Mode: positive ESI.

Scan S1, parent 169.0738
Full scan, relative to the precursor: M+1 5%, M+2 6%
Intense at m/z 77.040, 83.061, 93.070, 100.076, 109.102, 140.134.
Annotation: Composition C6H14KN2O+; not identified further. Another ion of the same compound would help confirm this. It comes off at 2.3 min. CE 57.

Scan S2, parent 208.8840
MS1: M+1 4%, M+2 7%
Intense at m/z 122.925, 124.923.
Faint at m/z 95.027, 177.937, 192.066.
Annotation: Reads as inorganic or metal-containing ion. It comes off at 2.3 min. CE 57.

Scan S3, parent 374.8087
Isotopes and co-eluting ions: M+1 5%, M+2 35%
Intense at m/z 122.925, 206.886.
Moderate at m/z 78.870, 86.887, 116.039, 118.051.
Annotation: Reads as inorganic or metal-containing ion. It comes off at 2.3 min. CE 57.

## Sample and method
Acquired on: Thermo Q Exactive HF hybrid Orbitrap
Material: bacterial growth medium
Medium: Brain Heart Infusion
Run type: medium control
Sample: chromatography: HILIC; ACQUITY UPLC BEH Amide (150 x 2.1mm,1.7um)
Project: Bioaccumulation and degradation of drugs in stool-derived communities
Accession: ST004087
